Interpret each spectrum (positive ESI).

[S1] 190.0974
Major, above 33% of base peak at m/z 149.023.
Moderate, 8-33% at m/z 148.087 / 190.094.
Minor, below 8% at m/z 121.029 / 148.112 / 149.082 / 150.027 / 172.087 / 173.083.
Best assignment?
Ion C10H12N3O+, likely [M+H]+ of C10H11N3O; structure open. tR 9.0 min.

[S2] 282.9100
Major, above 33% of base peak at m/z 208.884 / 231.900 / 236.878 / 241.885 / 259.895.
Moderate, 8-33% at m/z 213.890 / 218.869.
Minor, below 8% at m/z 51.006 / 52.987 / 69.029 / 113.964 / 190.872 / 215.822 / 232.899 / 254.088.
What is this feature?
Likely inorganic or metal-containing ion. tR 9.0 min.

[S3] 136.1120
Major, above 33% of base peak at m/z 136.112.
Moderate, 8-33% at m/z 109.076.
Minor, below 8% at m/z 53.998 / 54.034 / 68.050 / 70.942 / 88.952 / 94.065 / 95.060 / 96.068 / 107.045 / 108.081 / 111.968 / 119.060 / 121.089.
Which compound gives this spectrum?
Composition C9H14N+; not identified further. tR 9.0 min.

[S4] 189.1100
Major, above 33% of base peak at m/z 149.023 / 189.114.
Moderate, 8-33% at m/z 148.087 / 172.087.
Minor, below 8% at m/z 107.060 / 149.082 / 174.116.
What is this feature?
Low-mass fragments fit 107.060 C6H7N2+. tR 9.0 min.

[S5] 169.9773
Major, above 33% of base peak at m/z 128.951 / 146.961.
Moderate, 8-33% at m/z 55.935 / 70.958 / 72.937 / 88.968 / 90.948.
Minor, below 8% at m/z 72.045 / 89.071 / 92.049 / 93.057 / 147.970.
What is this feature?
Likely inorganic or metal-containing ion. tR 9.0 min.

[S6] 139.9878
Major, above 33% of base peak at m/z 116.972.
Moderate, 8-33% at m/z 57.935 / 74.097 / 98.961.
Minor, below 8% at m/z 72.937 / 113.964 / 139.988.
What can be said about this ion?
Probably not a sample metabolite as such: nickel adduct ion, NiC4H6N2+. tR 9.0 min.

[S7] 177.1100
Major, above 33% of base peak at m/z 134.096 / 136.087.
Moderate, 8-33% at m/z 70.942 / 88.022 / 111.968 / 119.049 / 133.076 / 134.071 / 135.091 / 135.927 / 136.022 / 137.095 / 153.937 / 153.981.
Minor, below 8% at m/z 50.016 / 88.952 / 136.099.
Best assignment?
No annotation. tR 9.0 min.

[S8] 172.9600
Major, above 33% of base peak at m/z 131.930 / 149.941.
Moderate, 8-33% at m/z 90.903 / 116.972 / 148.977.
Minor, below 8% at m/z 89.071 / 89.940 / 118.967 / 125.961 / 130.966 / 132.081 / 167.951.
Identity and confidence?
Likely inorganic or metal-containing ion. tR 9.0 min.

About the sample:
Source: Rattus norvegicus
Instrument: Q Exactive
Material: cecum
Method: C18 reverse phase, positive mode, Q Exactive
Setting: site NY
Extract: 50% MeOH
Study: CMI - SEED - Cecum Metabolomics
Keywords: rat, cecum, SEED, CMI
